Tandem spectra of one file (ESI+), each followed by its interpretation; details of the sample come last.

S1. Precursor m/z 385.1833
107.0856(5)[C8H11+] 109.1012(9)[C8H13+] 111.0804(9)[C7H11O+] 113.0597(8)[C6H9O2+] 121.0623(15)[C6H10NaO+] 123.0417(67) 123.0803(8) 123.1168(5)[C9H15+] 125.0208(10)[C4H6NaO3+] 135.1168(6)[C10H15+] 137.0574(58)[C6H10NaO2+] 138.0651(8) 149.1324(6)[C11H17+] 164.0806(8) 165.0522(8)[C7H10NaO3+] 177.0889(5)[C9H14NaO2+] 179.0679(13)[C8H12NaO3+] 179.1039(13)[C9H16NaO2+] 181.0837(26)[C8H14NaO3+] 183.0628(22)[C7H12NaO4+] 193.0836(5)[C9H14NaO3+] 195.0990(11)[C9H16NaO3+] 197.0784(32)[C8H14NaO4+] 209.0781(8)[C9H14NaO4+] 223.0941(7)[C10H16NaO4+] 237.1100(17)[C11H18NaO4+] 253.1047(8)[C11H18NaO5+] 255.1205(100)[C11H20NaO5+] 256.1237(8) 303.3049(6) 311.1474(15)[C14H24NaO6+ (loss of C3H6O2)] 321.3148(11) 322.3190(5) 338.3418(20) 339.3450(9) 385.1832(55)[C17H30NaO8+ precursor]
Interpretation: Best ion formula, uncertain: C17H30NaO8+. Estimated probability 0.60. Observed at 508 s.

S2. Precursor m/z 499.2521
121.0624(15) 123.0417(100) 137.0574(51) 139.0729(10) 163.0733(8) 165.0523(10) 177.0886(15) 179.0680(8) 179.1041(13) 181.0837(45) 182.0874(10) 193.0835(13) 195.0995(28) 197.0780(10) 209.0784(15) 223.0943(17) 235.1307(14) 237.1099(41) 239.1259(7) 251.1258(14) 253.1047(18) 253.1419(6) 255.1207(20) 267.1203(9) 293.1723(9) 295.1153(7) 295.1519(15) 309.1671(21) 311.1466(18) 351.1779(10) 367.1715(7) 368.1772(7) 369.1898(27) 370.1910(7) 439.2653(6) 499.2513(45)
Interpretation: Ranked ion formulas (unconfirmed): C23H40NaO10+ 0.33. Observed at 612 s.

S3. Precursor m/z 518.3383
291.1146(11)[C16H20O3P+] 347.1773(100)[C20H28O3P+] 348.1808(10) 403.2400(39)[C24H36O3P+] 404.2434(5) 459.3027(6)[C28H44O3P+ (loss of C2H5NO)]
Interpretation: Ion C30H49NO4P+, likely [M+NH4]+ of C30H45O4P; structure open. Estimated probability 0.80. Observed at 530 s.
Possible structures for C30H45O4P [M+NH4]+ (probability): CC(=O)OP(Oc1ccc(C(C)(C)C)cc1C(C)(C)C)Oc1ccc(C(C)(C)C)cc1C(C)(C)C (in silico) 20% | something else 80%

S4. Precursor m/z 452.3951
123.0417(3) 133.0860(98) 134.0891(4) 151.0967(9)[C6H15O4+] 177.1123(17) 195.1229(10)[C8H19O5+] 209.0790(4) 239.1492(100)[C10H23O6+] 240.1523(7)
Interpretation: Ion C24H54NO6+, likely [M+NH4]+ of C24H50O6; structure open. Likely class: Organooxygen compounds. Estimated probability 0.75. Observed at 497 s.
Possible structures for C24H50O6 [M+NH4]+ (probability): CCCCCCCCCCCCCCOCCOCCOCCOCCOCCO 30% | CCCCCCCCCCCCC(C)OCCOCCOCCOCCOCCO (in silico) 5% | something else 65%

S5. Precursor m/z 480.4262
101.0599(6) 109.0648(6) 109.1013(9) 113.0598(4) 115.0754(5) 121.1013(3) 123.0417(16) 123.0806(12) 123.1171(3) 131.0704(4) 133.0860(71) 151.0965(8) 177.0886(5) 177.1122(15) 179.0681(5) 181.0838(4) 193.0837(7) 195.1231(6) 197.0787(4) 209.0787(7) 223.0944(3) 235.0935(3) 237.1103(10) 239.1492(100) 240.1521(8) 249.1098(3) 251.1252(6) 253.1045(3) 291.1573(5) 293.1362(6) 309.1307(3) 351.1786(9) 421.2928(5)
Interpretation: Low-mass fragments fit 151.0965 C6H15O4+, 133.0860 C6H13O3+, 109.1013 C8H13+, 109.0648 C7H9O+, 101.0599 C5H9O2+. Observed at 498 s.

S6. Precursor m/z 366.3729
121.0624(1) 123.0417(6) 125.0210(1) 137.0573(6) 179.0679(2) 181.0835(1) 191.0677(1) 193.0836(3) 209.0786(1) 223.0944(1) 235.1310(1) 237.1099(7) 279.1565(1) 284.2949(29)[C18H38NO+ (loss of C6H10)] 285.2981(2) 293.1361(2) 307.1522(1) 325.1258(2) 325.1616(3) 366.3733(100)[C24H48NO+ precursor]
Interpretation: Best ion formula, uncertain: C24H48NO+. Estimated probability 0.70. Observed at 549 s.
Possible structures for C24H47NO [M+H]+ (probability): N-cyclohexyloctadecanamide, CCCCCCCCCCCCCCCCCC(=O)NC1CCCCC1 35% | something else 65%

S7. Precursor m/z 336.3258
100.0755(8)[C5H10NO+] 101.0599(11) 107.0856(11)[C8H11+] 109.1012(51)[C8H13+] 111.0805(8)[C7H11O+] 111.1169(15)[C8H15+] 114.0913(15)[C6H12NO+] 115.0755(10) 119.0856(9)[C9H11+] 121.1012(30)[C9H13+] 123.0805(17) 123.1168(31)[C9H15+] 125.0961(8)[C8H13O+] 128.1069(12)[C7H14NO+] 133.1013(15)[C10H13+] 135.1168(26)[C10H15+] 137.1325(15)[C10H17+] 139.1118(8)[C9H15O+] 142.1226(8)[C8H16NO+] 147.1169(18)[C11H15+] 149.1326(18)[C11H17+] 151.1482(10)[C11H19+] 161.1326(16)[C12H17+] 163.1482(13)[C12H19+] 165.1637(7)[C12H21+] 175.1482(11)[C13H19+] 189.1637(11) 205.1948(7)[C15H25+] 219.2111(9)[C16H27+] 235.2055(7)[C16H27O+] 295.1154(36) 295.1512(9) 301.2890(40)[C22H37+ (loss of H2O + NH3)] 319.2997(100)[C22H39O+ (loss of NH3)] 320.3028(15) 336.3261(29)[C22H42NO+ precursor]
Interpretation: Tentatively the lipid FA 22:2 amide (C22H41NO, [M+H]+). Estimated probability 0.55. Observed at 519 s.

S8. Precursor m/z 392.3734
100.9577(4) 101.0597(12)[C5H9O2+] 107.0703(5)[C4H11O3+] 107.0856(5)[C8H11+] 109.0647(4)[C7H9O+] 109.1012(11)[C8H13+] 111.0804(14)[C7H11O+] 113.0598(26)[C6H9O2+] 115.0754(11)[C6H11O2+] 121.1012(6)[C9H13+] 123.0414(14) 123.0805(26) 127.0752(6)[C7H11O2+] 130.0863(6) 133.0860(56) 134.0891(11) 137.0962(5)[C9H13O+] 149.0234(12) 151.0966(100)[C6H15O4+] 153.0908(5) 177.0886(4) 193.0842(8) 195.1228(44) 196.1260(10) 209.0783(7) 217.8027(4) 291.7851(5) 314.6721(8) 333.1314(8) 333.2039(7) 335.1830(6) 351.1417(23) 351.1776(15) 351.2703(5)
Interpretation: Best ion formula, uncertain: C22H50NO4+. Estimated probability 0.68. Observed at 499 s.
Possible structures for C22H46O4 [M+NH4]+ (probability): 2-[2-(2-hexadecoxyethoxy)ethoxy]ethanol, CCCCCCCCCCCCCCCCOCCOCCOCCO 32% | something else 68%

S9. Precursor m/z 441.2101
121.0625(15)[C6H10NaO+] 123.0418(100) 135.0780(5)[C7H12NaO+] 136.0495(5) 137.0574(43)[C6H10NaO2+] 153.0524(5)[C6H10NaO3+] 163.0730(8)[C8H12NaO2+] 164.0808(9) 165.0524(11)[C7H10NaO3+] 177.0891(6)[C9H14NaO2+] 179.0680(18)[C8H12NaO3+] 179.1043(5)[C9H16NaO2+] 181.0837(24)[C8H14NaO3+] 183.0634(6)[C7H12NaO4+] 193.0836(19)[C9H14NaO3+] 195.0625(7)[C8H12NaO4+] 195.0992(11)[C9H16NaO3+] 197.0787(26)[C8H14NaO4+] 209.0785(12)[C9H14NaO4+] 223.0942(7)[C10H16NaO4+] 235.0940(5)[C11H16NaO4+] 237.1100(37)[C11H18NaO4+] 239.0887(5)[C10H16NaO5+] 251.1256(19)[C12H20NaO4+] 252.0924(5) 252.1292(5) 253.1046(18)[C11H18NaO5+] 253.1412(6)[C12H22NaO4+] 255.1202(8)[C11H20NaO5+] 267.1199(8)[C12H20NaO5+] 273.0151(5) 293.1349(6) 295.1518(12)[C14H24NaO5+] 309.1671(7)[C15H26NaO5+] 311.1467(27)[C14H24NaO6+] 441.2097(37)[C20H34NaO9+ precursor]
Interpretation: Ion C20H34NaO9+, likely [M+Na]+ of C20H34O9; structure open. Estimated probability 0.85. Observed at 595 s.

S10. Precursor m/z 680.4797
439.2048(5)[C26H32O4P+] 495.2660(69)[C30H40O4P+] 496.2695(13) 551.3284(100)[C34H48O4P+] 552.3320(26) 607.3912(63)[C38H56O4P+ (loss of C4H11N)] 608.3945(19) 663.4533(14)[C42H64O4P+ (loss of NH3)] 664.4559(4)
Interpretation: Likely Tris(2,4-di-tert-butylphenyl)phosphate, CC(C)(C)c1ccc(OP(=O)(Oc2ccc(C(C)(C)C)cc2C(C)(C)C)Oc2ccc(C(C)(C)C)cc2C(C)(C)C)c(C(C)(C)C)c1 (C42H63O4P, [M+NH4]+). Likely class: Organic phosphoric acids and derivatives. Estimated probability 0.80. Observed at 519 s.
Possible structures for C42H63O4P [M+NH4]+ (probability): Tris(2,4-di-tert-butylphenyl)phosphate, CC(C)(C)c1ccc(OP(=O)(Oc2ccc(C(C)(C)C)cc2C(C)(C)C)Oc2ccc(C(C)(C)C)cc2C(C)(C)C)c(C(C)(C)C)c1 80% | something else 20%

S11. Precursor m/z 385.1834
121.0625(10)[C6H10NaO+] 122.0340(4) 123.0417(74) 125.0209(8)[C4H6NaO3+] 137.0574(62)[C6H10NaO2+] 138.0607(4) 138.0654(8) 165.0522(5)[C7H10NaO3+] 174.0115(3) 177.0892(5)[C9H14NaO2+] 179.0679(9)[C8H12NaO3+] 179.1041(10)[C9H16NaO2+] 181.0838(18)[C8H14NaO3+] 183.0629(32)[C7H12NaO4+] 193.0835(4)[C9H14NaO3+] 195.0991(8)[C9H16NaO3+] 197.0785(25)[C8H14NaO4+] 209.0785(6)[C9H14NaO4+] 221.1140(3) 223.0944(7)[C10H16NaO4+] 225.0737(5)[C9H14NaO5+] 237.1098(10)[C11H18NaO4+] 251.1256(3) 253.1045(8)[C11H18NaO5+] 253.1409(4) 255.1204(100)[C11H20NaO5+] 256.1236(8) 269.1356(5)[C12H22NaO5+] 277.0655(3) 295.1519(4) 297.1302(6)[C13H22NaO6+ (loss of C4H8O2)] 297.1679(3) 311.1470(20)[C14H24NaO6+ (loss of C3H6O2)] 321.3641(3) 345.1683(5) 385.1835(63)[C17H30NaO8+ precursor]
Interpretation: Best ion formula, uncertain: C17H30NaO8+. Estimated probability 0.60. Observed at 575 s.

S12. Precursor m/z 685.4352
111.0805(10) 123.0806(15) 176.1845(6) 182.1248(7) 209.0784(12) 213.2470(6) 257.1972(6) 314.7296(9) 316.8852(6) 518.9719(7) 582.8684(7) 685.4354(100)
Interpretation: Best ion formula, uncertain: C42H63NaO4P+. Another ion of the same compound would help confirm this. Observed at 518 s.

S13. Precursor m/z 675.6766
100.0757(7)[C5H10NO+] 100.8624(5) 100.9455(5) 109.1012(17)[C8H13+] 109.1232(5) 111.0805(13)[C7H11O+] 111.1168(12)[C8H15+] 114.0915(7)[C6H12NO+] 117.9143(5) 121.1014(10)[C9H13+] 123.0418(6) 123.0803(8) 123.1167(6)[C9H15+] 125.1326(7)[C9H17+] 128.1071(11)[C7H14NO+] 135.1170(11)[C10H15+] 137.1326(7)[C10H17+] 139.1119(7)[C9H15O+] 139.8495(5) 163.1483(7)[C12H19+] 170.1537(6)[C10H20NO+] 193.9077(7) 234.8666(6) 288.2325(5)[C19H30NO+] 303.3048(37)[C22H39+] 321.3159(50)[C22H41O+] 338.3420(100)[C22H44NO+] 339.3448(11) 381.2481(6) 481.4276(7) 535.4717(8) 545.0412(6) 614.8749(6)
Interpretation: Best ion formula, uncertain: C44H87N2O2+. Estimated probability 0.61. Observed at 535 s.

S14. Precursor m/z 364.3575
100.1122(12)[C6H14N+] 101.0598(2) 109.0648(1)[C7H9O+] 109.1012(1)[C8H13+] 113.0597(2) 113.1072(1) 114.0914(1)[C6H12NO+] 115.0754(3) 121.1012(1)[C9H13+] 123.0805(3) 135.1168(2)[C10H15+] 141.0911(1) 149.1326(1)[C11H17+] 151.0962(1) 151.1124(1)[C10H15O+] 160.8057(1) 168.1385(1)[C10H18NO+] 169.0861(1) 177.1638(1)[C13H21+] 182.1543(1)[C11H20NO+] 196.1694(1)[C12H22NO+] 210.2183(1) 247.2419(2)[C18H31+] 251.1270(1) 265.2525(2)[C18H33O+ (loss of C6H13N)] 278.1666(1) 282.2797(5)[C18H36NO+ (loss of C6H10)] 314.7237(1) 314.7366(1) 314.7514(1) 314.7660(1) 320.3996(1) 322.1922(1) 323.1469(3) 353.7585(1) 364.3577(100)[C24H46NO+ precursor]
Interpretation: Tentatively the lipid FA 18:1 amide of cyclohexylamine (C24H45NO, [M+H]+). Estimated probability 0.51. Observed at 531 s.

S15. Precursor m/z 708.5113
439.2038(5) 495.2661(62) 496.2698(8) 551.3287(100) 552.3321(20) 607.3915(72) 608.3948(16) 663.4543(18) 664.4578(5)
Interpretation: Losses from the precursor: C2H7N to 663.4543. Ranked ion formulas (unconfirmed): C44H71NO4P+ 0.12. Observed at 521 s.

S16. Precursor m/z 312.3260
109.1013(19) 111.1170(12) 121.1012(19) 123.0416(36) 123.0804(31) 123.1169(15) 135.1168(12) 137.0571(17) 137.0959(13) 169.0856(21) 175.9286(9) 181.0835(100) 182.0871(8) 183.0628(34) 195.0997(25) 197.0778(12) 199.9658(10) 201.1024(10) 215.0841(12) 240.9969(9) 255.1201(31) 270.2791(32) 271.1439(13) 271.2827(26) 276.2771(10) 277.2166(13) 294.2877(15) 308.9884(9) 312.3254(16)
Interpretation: Losses from the precursor: C3H6 to 270.2791. Low-mass fragments fit 111.1170 C8H15+, 109.1013 C8H13+. Observed at 514 s.

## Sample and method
Instrument: Q Exactive
Study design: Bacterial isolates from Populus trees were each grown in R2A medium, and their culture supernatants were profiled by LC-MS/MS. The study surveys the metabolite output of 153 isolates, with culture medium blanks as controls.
Run type: blank
Method: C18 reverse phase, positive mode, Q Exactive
Study: Populus trees 153 microbial isolates
